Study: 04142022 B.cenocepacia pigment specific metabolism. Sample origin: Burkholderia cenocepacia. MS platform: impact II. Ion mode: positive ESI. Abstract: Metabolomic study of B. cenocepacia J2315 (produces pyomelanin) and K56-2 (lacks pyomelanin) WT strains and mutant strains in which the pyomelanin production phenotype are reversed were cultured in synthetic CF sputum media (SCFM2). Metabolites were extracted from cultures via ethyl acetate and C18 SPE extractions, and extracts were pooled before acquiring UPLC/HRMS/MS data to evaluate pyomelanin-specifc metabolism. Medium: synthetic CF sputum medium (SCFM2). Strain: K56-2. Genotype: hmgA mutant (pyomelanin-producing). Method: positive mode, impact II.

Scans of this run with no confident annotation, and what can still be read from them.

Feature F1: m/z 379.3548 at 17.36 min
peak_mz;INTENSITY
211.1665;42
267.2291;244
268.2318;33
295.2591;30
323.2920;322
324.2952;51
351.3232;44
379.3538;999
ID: C21H43N6+; most likely C21H42N6 as [M+H]+. No structure assigned. (p = 0.86).
Candidates for C21H42N6 [M+H]+, with the chance of each: CCCCN(CC)c1nc(N(CC)CC)nc(N(CCCC)CCCC)n1 (in silico): 0.17 | CCCCN(CCCC)c1nc(N(CC)CC)nc(N(CCC)CCC)n1: 0.07 | something else: 0.76
Assigned peaks: 379.3538 C21H43N6+ (precursor) | 351.3232 C19H39N6+ (loss of C2H4) | 323.2920 C17H35N6+ (loss of C4H8) | 267.2291 C13H27N6+ | 211.1665 C9H19N6+

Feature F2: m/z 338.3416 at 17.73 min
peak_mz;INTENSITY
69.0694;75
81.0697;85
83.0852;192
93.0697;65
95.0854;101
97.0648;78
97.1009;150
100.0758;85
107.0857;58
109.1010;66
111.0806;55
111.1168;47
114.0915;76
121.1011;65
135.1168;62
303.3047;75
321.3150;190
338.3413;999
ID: C22H44NO+; most likely C22H43NO as [M+H]+. No structure assigned. Likely class: Fatty Acyls. (p = 0.96).
Assigned peaks: 338.3413 C22H44NO+ (precursor) | 321.3150 C22H41O+ (loss of NH3) | 303.3047 C22H39+ (loss of H2O + NH3) | 135.1168 C10H15+ | 121.1011 C9H13+ | 114.0915 C6H12NO+ | 111.1168 C8H15+ | 111.0806 C7H11O+ | 109.1010 C8H13+ | 107.0857 C8H11+ | 100.0758 C5H10NO+ | 97.1009 C7H13+ | 97.0648 C6H9O+ | 95.0854 C7H11+ | 93.0697 C7H9+ | 83.0852 C6H11+ | 81.0697 C6H9+ | 69.0694 C5H9+

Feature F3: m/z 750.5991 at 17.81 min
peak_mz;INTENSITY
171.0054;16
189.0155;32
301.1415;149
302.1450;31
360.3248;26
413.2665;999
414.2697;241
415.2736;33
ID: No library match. Ranked ion formulas (unconfirmed): C41H85NO8P+ (score 0.20, explains 69%).

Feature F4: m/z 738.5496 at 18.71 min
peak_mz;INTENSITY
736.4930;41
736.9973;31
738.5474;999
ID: The ion is C40H77NNaO9+. Another ion of the same compound would help confirm this.

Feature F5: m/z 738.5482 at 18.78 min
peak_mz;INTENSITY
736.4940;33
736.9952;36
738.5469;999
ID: The ion is C40H77NNaO9+. Another ion of the same compound would help confirm this.

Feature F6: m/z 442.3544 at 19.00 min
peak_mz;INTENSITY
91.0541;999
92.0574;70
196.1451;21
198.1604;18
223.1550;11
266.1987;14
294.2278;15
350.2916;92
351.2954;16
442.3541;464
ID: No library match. Formula: undetermined. Low-mass fragments fit 91.0541 C7H7+.

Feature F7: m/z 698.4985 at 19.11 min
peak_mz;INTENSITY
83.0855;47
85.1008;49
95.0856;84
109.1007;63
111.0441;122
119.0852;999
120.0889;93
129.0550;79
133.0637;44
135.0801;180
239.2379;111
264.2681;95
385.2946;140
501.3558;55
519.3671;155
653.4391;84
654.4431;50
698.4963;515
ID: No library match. Ranked ion formulas (unconfirmed): C42H68NO7+ (score 0.54, explains 83%). The first would be C42H67NO7 as [M+H]+. If C42H68NO7+: assigned ions: 653.4391 C40H61O7+, 519.3671 C31H51O6+, 501.3558 C31H49O5+, 385.2946 C22H41O5+, 264.2681 C18H34N+, 135.0801 C9H11O+, 133.0637 C9H9O+, 129.0550 C6H9O3+, 119.0852 C9H11+, 111.0441 C6H7O2+, 109.1007 C8H13+, 95.0856 C7H11+, 85.1008 C6H13+, 83.0855 C6H11+.

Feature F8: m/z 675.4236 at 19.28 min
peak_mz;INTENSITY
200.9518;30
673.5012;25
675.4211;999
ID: Best ion formula, uncertain: C40H60NaO7+. Another ion of the same compound would help confirm this.

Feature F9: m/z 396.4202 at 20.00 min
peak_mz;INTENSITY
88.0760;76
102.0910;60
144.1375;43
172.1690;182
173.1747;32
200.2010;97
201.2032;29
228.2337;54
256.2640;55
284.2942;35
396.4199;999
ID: Tentatively N-octyloctadecanamide, CCCCCCCCCCCCCCCCCC(=O)NCCCCCCCC or a related isomer (C26H53NO, [M+H]+). Likely class: Fatty Acyls. (p = 0.52).
Candidates for C26H53NO [M+H]+, with the chance of each: N-octyloctadecanamide, CCCCCCCCCCCCCCCCCC(=O)NCCCCCCCC: 0.13 | N-hexadecyldecanamide, CCCCCCCCCCCCCCCCNC(=O)CCCCCCCCC: 0.12 | 16-methyl-N-octylheptadecanamide, CCCCCCCCNC(=O)CCCCCCCCCCCCCCC(C)C: 0.07 | N,N-dioctyldecanamide, CCCCCCCCCC(=O)N(CCCCCCCC)CCCCCCCC: 0.04 | something else: 0.64
Assigned peaks: 396.4199 C26H54NO+ (precursor) | 284.2942 C18H38NO+ | 256.2640 C16H34NO+ | 200.2010 C12H26NO+ | 172.1690 C10H22NO+ | 144.1375 C8H18NO+ | 102.0910 C5H12NO+ | 88.0760 C4H10NO+

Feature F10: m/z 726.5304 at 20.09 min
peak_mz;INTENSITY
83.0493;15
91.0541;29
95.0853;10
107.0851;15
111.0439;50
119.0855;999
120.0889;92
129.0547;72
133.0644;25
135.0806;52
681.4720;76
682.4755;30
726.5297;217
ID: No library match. Ranked ion formulas (unconfirmed): C44H72NO7+ (score 0.79, explains 85%). The first would be C44H71NO7 as [M+H]+. If C44H72NO7+: fragment formulas: 681.4720 C42H65O7+, 135.0806 C9H11O+, 129.0547 C6H9O3+, 119.0855 C9H11+, 111.0439 C6H7O2+.

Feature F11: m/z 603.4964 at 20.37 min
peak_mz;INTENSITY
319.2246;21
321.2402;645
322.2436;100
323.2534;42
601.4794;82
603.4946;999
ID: C36H68NaO5+; most likely C36H68O5 as [M+Na]+. No structure assigned. (p = 0.86).
Candidates for C36H68O5 [M+Na]+, with the chance of each: 12-[(Z,12R)-12-hydroxyoctadec-9-enoyl]oxyoctadecanoic acid, CCCCCCC(O)CC=CCCCCCCCC(=O)OC(CCCCCC)CCCCCCCCCCC(=O)O: 0.25 | [(Z,12R)-12-hydroxyoctadec-9-enoyl] 12-hydroxyoctadecanoate, CCCCCCC(O)CC=CCCCCCCCC(=O)OC(=O)CCCCCCCCCCC(O)CCCCCC: 0.07 | something else: 0.68
Assigned peaks: 603.4946 C36H68NaO5+ (precursor) | 321.2402 C18H34NaO3+

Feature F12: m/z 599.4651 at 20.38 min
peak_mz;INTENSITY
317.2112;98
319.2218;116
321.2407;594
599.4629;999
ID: Best ion formula, uncertain: C36H64NaO5+. (p = 0.73).
Assigned peaks: 599.4629 C36H64NaO5+ (precursor) | 321.2407 C18H34NaO3+ | 317.2112 C20H29O3+

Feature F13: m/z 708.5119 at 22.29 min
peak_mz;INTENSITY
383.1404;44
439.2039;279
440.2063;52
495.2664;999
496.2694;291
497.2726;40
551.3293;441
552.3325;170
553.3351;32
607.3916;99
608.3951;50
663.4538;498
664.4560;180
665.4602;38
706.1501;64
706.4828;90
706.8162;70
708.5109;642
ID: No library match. Ranked ion formulas (unconfirmed): C44H71NO4P+ (score 0.15, explains 52%). Losses from the precursor: C2H7N to 663.4538.
